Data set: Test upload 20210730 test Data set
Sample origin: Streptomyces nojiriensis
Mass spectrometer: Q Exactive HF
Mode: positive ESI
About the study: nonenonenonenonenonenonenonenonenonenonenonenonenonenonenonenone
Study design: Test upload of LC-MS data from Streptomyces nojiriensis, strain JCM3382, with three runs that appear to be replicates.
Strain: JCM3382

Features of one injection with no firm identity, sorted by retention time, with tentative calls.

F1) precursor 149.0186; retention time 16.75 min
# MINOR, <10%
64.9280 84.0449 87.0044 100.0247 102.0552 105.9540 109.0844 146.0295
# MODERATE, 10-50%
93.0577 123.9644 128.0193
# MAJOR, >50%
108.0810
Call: No formula scored well. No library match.

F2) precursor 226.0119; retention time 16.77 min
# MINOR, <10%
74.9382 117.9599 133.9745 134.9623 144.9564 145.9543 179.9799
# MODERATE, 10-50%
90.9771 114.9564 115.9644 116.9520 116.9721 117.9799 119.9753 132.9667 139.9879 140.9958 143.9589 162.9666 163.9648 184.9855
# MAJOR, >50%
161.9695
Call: Likely inorganic or metal-containing ion. (p = 0.80)

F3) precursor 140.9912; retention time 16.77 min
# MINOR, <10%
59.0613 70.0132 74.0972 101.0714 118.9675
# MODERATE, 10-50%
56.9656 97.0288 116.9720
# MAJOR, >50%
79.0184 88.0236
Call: No formula scored well. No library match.

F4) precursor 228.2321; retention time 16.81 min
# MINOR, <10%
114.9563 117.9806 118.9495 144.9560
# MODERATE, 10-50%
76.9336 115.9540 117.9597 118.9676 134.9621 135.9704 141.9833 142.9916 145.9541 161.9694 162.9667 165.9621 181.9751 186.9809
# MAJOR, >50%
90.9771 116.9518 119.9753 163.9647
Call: Likely inorganic or metal-containing ion. (p = 0.80)

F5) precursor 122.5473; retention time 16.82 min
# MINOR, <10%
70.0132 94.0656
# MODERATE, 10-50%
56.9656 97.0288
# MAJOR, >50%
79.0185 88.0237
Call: No formula scored well. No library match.

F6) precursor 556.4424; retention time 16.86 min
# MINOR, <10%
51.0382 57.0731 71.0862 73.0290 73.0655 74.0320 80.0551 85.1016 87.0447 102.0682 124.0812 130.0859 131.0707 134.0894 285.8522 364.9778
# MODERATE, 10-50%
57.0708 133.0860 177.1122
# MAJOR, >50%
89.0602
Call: Likely Octaethylene glycol monododecyl ether, CCCCCCCCCCCCOCCOCCOCCOCCOCCOCCOCCOCCO or a close isomer (C28H58O9, [M+NH4]+). Class: Organooxygen compounds. (p = 0.73).
Ranked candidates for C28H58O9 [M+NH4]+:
Octaethylene glycol monododecyl ether, CCCCCCCCCCCCOCCOCCOCCOCCOCCOCCOCCOCCO 73%
none of these 27%

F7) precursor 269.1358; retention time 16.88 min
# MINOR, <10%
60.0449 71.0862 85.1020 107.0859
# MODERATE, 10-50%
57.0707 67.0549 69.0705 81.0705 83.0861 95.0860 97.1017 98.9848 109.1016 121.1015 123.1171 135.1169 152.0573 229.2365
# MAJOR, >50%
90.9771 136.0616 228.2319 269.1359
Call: By mass alone: 136.0616 C5H6N5+, 109.1016 C8H13+, 95.0860 C7H11+. Commonly read as 136.0616 (protonated adenine), though other structures fit. No formula scored well. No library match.

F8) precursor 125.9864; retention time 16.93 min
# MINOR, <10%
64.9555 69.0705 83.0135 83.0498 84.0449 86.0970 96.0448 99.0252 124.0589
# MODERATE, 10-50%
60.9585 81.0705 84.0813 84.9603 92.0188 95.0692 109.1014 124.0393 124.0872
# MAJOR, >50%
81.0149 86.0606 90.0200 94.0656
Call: No formula scored well. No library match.

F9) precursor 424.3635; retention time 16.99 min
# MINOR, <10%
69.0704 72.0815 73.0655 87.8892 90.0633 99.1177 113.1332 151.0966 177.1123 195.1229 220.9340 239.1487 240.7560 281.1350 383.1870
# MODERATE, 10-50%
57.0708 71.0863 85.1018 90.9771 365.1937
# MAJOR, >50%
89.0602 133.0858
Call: [M+NH4]+ of C22H46O6; a weak lead is Laureth-5, CCCCCCCCCCCCOCCOCCOCCOCCOCCO or something close to it. Class: Organooxygen compounds. (p = 0.67).
Ranked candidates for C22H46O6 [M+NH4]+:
Laureth-5, CCCCCCCCCCCCOCCOCCOCCOCCOCCO 67%
CCCCCC(C)CCCCCOCCOCCOCCOCCOCCO 7%
CCCCCCCCC(C)CCOCCOCCOCCOCCOCCO 6%
CCCCCCC(C)CCCCOCCOCCOCCOCCOCCO 3%
none of these 17%

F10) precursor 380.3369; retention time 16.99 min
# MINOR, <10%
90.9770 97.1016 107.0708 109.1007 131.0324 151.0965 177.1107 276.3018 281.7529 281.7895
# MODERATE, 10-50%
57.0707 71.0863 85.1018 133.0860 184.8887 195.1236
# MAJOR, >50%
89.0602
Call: Likely 3,6,9,12-Tetraoxatetracosan-1-ol, CCCCCCCCCCCCOCCOCCOCCOCCO or a close isomer (C20H42O5, [M+NH4]+). Class: Organooxygen compounds. (p = 0.79).
Ranked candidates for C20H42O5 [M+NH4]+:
3,6,9,12-Tetraoxatetracosan-1-ol, CCCCCCCCCCCCOCCOCCOCCOCCO 79%
2-[2-[2-[2-(5-methylundecoxy)ethoxy]ethoxy]ethoxy]ethanol, CCCCCCC(C)CCCCOCCOCCOCCOCCO 5%
none of these 16%

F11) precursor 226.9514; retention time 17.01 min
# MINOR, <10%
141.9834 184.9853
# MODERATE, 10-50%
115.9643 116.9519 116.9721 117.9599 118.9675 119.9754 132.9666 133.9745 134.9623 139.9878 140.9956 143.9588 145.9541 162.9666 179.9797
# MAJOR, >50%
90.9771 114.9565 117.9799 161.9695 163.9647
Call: Likely inorganic or metal-containing ion. (p = 0.80)

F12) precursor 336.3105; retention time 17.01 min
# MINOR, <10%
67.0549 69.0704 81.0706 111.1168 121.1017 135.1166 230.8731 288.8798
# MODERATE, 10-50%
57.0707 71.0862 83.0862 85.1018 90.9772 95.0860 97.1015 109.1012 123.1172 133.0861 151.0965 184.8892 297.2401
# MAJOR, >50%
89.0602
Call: Likely Triethylene Glycol Monododecyl Ether, CCCCCCCCCCCCOCCOCCOCCO or a close isomer (C18H38O4, [M+NH4]+). Class: Organooxygen compounds. (p = 0.74).
Ranked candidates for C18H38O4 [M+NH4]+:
Triethylene Glycol Monododecyl Ether, CCCCCCCCCCCCOCCOCCOCCO 74%
2-[2-[2-(10-methylundecoxy)ethoxy]ethoxy]ethanol, CC(C)CCCCCCCCCOCCOCCOCCO 3%
none of these 23%

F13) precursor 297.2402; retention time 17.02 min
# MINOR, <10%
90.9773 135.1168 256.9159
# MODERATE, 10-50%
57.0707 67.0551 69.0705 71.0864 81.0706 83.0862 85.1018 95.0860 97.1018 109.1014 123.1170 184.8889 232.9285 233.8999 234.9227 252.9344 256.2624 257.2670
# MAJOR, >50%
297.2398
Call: By mass alone: 97.1018 C7H13+, 95.0860 C7H11+, 83.0862 C6H11+. No formula scored well. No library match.

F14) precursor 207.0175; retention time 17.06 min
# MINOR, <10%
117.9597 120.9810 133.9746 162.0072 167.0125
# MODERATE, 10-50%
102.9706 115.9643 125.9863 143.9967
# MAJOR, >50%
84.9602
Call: Likely inorganic or metal-containing ion. (p = 0.80)

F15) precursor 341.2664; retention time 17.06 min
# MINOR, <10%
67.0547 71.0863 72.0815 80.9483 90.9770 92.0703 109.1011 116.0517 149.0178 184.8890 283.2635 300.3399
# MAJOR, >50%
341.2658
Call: The ion is C18H38NaO4+. Another ion of the same compound would help confirm this.

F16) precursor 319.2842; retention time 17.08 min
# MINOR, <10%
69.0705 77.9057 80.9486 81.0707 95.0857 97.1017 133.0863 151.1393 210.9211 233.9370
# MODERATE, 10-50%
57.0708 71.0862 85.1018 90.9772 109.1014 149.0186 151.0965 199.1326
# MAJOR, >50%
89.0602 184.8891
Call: Likely Triethylene Glycol Monododecyl Ether, CCCCCCCCCCCCOCCOCCOCCO or a close isomer (C18H38O4, [M+H]+). Class: Organooxygen compounds. (p = 0.72).
Ranked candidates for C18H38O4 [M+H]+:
Triethylene Glycol Monododecyl Ether, CCCCCCCCCCCCOCCOCCOCCO 72%
none of these 28%

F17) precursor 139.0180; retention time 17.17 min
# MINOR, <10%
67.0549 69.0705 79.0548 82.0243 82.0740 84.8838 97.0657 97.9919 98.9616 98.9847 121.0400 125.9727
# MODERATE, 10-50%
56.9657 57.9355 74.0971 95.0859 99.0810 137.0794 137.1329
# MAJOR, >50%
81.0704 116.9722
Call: No formula scored well. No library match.

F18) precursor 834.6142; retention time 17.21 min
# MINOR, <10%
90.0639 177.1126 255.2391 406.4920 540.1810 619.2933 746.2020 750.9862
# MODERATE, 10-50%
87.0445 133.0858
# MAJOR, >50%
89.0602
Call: [M+NH4]+ of C41H84O15; a weak lead is CCCCCCCCCCCCCOCCOCCOCCOCCOCCOCCOCCOCCOCCOCCOCCOCCOCCOCCO or something close to it. (p = 0.67).
Ranked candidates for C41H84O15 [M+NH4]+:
CCCCCCCCCCCCCOCCOCCOCCOCCOCCOCCOCCOCCOCCOCCOCCOCCOCCOCCO 67%
none of these 33%

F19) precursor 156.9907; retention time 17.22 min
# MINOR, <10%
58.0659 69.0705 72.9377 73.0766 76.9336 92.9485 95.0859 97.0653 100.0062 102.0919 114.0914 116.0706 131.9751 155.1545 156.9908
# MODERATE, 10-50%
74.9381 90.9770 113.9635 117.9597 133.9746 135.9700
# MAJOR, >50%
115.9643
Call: Likely inorganic or metal-containing ion. (p = 0.80)

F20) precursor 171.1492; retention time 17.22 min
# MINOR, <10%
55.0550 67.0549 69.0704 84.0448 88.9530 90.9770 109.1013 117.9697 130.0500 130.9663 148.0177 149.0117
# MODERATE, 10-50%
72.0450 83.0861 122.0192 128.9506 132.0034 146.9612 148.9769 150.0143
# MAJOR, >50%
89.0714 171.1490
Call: [M+H]+ of C9H18N2O; a weak lead is 3-Cyclohexyl-1,1-dimethylurea, CN(C)C(=O)NC1CCCCC1 or something close to it.

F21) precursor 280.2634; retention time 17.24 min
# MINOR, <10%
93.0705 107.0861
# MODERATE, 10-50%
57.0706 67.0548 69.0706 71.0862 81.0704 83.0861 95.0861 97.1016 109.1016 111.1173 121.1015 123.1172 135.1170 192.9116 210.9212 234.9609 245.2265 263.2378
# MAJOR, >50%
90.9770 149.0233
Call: Mass differences fit NH3 to 263.2378, H2O + NH3 to 245.2265. The ion is C18H34NO+. (p = 0.96)

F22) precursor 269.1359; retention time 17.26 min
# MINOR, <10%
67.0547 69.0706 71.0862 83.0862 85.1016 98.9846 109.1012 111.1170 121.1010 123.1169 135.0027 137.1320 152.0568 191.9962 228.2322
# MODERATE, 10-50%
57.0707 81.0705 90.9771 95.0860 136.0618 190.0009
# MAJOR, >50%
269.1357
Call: Best ion formula, uncertain: C12H22NaO5+. This spectrum alone may not be enough to confirm it. (p = 0.72)
